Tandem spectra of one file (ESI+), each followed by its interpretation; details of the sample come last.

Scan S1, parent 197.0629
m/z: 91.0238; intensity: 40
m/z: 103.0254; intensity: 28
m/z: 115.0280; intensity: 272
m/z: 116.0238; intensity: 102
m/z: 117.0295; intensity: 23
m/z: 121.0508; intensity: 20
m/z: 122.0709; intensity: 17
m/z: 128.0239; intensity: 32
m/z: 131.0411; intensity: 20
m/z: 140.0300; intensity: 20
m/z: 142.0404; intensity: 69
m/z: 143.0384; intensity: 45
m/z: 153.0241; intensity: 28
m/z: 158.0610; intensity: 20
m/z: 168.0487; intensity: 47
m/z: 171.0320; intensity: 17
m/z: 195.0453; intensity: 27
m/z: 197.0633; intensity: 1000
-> Small ions: 122.0709 C6H8N3+. tR 155 s.

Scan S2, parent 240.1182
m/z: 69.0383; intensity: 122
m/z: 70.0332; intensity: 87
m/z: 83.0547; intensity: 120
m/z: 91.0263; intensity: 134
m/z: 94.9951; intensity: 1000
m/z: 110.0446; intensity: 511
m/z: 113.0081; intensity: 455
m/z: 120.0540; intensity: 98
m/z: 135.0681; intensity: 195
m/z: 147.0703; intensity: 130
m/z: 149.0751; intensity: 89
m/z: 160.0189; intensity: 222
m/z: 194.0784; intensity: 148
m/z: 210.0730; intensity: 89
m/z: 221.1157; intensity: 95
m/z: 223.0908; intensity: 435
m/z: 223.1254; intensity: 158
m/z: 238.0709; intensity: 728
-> Precursor loses NH3 to 223.0908. tR 158 s.

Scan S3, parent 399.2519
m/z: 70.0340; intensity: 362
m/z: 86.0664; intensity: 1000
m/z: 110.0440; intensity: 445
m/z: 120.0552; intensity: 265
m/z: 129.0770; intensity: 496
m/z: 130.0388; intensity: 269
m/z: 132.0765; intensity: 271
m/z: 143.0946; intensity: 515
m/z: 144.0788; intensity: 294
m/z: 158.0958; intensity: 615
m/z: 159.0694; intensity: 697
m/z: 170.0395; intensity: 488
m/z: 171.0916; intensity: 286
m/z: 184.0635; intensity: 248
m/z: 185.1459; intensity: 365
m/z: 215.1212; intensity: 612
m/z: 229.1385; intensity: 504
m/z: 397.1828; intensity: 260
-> Small ions: 171.0916 C11H11N2+, 158.0958 C11H12N+, 120.0552 C6H6N3+. tR 176 s.

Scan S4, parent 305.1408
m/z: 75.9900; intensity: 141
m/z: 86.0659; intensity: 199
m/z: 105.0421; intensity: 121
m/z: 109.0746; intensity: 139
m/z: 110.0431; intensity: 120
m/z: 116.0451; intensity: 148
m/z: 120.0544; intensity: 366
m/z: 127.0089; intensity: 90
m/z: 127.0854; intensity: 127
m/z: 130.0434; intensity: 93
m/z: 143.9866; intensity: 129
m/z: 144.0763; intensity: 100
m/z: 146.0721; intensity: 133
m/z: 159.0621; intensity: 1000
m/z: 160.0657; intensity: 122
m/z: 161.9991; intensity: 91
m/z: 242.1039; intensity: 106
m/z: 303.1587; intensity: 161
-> No annotation. tR 182 s.

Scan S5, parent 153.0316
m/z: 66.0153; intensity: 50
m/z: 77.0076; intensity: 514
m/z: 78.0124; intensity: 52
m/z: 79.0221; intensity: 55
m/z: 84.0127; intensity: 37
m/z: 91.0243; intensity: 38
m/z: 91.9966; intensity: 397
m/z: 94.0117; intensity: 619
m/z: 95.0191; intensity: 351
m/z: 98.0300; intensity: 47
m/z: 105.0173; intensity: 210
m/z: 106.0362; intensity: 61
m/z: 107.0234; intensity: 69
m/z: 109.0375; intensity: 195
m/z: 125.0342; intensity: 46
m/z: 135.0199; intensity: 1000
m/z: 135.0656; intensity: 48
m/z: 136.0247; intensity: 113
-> Precursor loses H2O to 135.0199. tR 187 s.

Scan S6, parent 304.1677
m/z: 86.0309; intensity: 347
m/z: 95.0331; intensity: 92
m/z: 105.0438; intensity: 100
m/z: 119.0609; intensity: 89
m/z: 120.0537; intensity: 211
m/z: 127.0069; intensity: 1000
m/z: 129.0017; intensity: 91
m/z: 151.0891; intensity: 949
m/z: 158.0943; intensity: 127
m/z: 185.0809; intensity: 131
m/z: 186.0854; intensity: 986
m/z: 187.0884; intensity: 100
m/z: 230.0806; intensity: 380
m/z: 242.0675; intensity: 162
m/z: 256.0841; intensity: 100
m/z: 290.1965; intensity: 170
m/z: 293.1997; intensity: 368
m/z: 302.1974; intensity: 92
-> No confident match or formula. tR 206 s.

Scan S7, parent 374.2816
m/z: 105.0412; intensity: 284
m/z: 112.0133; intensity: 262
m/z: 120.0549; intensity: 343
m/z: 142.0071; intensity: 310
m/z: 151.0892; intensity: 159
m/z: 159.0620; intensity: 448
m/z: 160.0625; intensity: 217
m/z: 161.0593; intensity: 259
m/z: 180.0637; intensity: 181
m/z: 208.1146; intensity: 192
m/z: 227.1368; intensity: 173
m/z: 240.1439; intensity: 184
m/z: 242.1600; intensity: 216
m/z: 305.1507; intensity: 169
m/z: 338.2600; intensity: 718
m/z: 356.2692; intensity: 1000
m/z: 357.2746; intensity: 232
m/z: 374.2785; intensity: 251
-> Precursor loses H2O to 356.2692, 2 H2O to 338.2600. Small ions: 120.0549 C6H6N3+. tR 214 s.

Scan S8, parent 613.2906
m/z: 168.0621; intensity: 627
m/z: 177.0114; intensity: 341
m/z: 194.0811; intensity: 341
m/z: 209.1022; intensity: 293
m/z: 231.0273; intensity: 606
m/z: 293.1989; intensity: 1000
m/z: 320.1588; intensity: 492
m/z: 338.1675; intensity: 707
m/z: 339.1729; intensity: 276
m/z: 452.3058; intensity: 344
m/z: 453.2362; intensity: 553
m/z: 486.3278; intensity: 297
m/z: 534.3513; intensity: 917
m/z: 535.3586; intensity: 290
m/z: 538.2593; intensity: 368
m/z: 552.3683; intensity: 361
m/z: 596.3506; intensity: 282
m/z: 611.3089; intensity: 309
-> Precursor loses C2H5NO2 to 538.2593. tR 218 s.

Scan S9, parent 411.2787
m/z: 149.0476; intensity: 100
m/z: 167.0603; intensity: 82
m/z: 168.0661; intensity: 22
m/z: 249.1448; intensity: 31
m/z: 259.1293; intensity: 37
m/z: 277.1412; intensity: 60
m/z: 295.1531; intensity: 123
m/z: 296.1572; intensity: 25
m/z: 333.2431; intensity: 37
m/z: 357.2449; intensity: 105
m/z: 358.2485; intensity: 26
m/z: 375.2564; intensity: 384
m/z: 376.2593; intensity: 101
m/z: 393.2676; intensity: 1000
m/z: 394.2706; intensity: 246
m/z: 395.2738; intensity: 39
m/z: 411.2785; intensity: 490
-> Precursor loses H2O to 393.2676, 2 H2O to 375.2564, 3 H2O to 357.2449. Tentative formulas, best first: C22H40N2O3P+, score 0.08. tR 219 s.

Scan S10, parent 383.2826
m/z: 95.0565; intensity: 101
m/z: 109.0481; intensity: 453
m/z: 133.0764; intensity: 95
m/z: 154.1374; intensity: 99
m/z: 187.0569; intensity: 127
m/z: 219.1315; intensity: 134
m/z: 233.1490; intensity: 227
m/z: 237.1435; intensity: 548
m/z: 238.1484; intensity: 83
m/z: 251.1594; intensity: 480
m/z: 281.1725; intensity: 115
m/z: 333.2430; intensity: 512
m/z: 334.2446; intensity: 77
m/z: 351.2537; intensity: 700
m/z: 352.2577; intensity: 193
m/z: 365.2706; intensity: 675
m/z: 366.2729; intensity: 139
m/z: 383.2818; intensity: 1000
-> Precursor loses H2O to 365.2706. Small ions: 133.0764 C8H9N2+. tR 222 s.

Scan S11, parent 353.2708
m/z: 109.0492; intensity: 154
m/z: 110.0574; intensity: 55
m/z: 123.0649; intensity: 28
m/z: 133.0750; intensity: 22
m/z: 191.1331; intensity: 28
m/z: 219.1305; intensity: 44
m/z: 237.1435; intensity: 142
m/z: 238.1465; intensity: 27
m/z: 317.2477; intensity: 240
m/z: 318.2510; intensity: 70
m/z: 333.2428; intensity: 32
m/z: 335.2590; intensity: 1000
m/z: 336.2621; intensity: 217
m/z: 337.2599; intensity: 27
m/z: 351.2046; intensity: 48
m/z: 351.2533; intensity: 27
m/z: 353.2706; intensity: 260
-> Precursor loses H2O to 335.2590, 2 H2O to 317.2477. Tentative formulas, best first: C21H37O4+, score 0.79. The first would be C21H36O4 as [M+H]+. Assuming C21H37O4+: fragment formulas: 335.2590 C21H35O3+, 317.2477 C21H33O2+, 109.0492 C3H9O4+. tR 223 s.

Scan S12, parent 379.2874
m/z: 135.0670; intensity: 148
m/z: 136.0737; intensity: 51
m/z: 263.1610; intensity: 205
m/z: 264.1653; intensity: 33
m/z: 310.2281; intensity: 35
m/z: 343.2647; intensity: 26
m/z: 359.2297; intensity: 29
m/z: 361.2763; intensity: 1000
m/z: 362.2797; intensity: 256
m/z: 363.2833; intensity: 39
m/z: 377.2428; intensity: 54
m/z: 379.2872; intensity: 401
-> Precursor loses H2O to 361.2763. Tentative formulas, best first: C20H43O4S+, score 0.10. tR 228 s.

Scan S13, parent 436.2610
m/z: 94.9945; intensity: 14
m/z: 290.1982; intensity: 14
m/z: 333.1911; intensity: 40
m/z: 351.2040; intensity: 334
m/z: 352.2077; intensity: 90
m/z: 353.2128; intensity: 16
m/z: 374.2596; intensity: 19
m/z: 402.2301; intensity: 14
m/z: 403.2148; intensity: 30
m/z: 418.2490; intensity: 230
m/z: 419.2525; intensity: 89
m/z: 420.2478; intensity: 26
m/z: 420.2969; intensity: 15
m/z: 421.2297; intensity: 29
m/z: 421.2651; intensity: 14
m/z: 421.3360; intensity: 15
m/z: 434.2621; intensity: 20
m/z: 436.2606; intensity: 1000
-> Tentative composition C26H34N3O3+. tR 236 s.

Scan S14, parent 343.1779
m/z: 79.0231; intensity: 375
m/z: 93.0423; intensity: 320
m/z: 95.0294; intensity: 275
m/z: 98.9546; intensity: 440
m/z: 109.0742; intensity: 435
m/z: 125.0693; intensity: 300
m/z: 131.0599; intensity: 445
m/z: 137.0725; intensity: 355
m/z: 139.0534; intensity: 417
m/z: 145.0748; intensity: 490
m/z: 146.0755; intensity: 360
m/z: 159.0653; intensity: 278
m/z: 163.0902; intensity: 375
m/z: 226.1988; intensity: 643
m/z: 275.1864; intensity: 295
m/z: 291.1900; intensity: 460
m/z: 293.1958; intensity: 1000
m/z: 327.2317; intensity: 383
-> Small ions: 131.0599 C8H7N2+. tR 244 s.

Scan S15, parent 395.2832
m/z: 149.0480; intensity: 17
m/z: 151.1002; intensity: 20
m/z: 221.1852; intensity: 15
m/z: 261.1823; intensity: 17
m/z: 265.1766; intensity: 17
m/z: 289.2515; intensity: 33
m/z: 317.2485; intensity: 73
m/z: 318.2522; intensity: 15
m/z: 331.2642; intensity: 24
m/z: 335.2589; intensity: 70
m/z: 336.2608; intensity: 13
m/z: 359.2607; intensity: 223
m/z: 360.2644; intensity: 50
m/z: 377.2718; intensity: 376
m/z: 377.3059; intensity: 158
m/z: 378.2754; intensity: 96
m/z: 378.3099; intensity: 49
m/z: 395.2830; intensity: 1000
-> Precursor loses H2O to 377.2718, 2 H2O to 359.2607. tR 253 s.

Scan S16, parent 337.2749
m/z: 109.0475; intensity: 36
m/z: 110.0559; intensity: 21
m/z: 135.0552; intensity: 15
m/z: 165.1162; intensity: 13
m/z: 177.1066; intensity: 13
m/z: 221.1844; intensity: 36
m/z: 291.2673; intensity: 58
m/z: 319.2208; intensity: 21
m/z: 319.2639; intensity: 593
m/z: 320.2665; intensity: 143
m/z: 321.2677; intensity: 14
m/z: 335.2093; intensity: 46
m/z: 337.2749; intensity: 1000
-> C21H37O3+; most likely C21H36O3 as [M+H]+. No structure assigned. (p = 0.81). tR 258 s.
Fragment ions: m/z 291.2673 C20H35O+ loss of CH2O2; m/z 319.2639 C21H35O2+ loss of H2O; m/z 337.2749 C21H37O3+ precursor

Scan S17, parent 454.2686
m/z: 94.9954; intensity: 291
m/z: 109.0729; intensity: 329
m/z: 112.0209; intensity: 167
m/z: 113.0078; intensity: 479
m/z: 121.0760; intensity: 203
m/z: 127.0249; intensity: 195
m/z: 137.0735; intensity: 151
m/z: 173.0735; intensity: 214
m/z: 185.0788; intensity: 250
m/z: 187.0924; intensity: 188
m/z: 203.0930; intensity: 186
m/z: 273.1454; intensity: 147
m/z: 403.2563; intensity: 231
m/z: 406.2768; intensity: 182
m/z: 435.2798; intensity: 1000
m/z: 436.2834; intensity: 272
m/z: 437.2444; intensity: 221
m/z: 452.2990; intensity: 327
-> Small ions: 121.0760 C7H9N2+. tR 272 s.

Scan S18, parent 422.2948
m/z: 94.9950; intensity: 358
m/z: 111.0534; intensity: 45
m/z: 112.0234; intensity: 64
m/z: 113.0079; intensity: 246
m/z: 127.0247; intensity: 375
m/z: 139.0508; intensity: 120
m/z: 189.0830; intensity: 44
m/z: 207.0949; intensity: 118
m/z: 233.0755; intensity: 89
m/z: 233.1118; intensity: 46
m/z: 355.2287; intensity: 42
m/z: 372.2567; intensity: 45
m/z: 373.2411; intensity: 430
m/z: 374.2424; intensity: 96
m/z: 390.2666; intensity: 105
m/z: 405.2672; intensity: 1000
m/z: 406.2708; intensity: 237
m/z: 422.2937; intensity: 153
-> Precursor loses NH3 to 405.2672, CH4O to 390.2666. tR 289 s.

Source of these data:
Source: Clitocybe odora
Mass spectrometer: impact HD
This injection: setting: wild collected, mushroom festival, rural; material: mushroom fruiting body tissue; extract: methanol
Data set: Mount Pisgah Mushrooms 2019 Samples
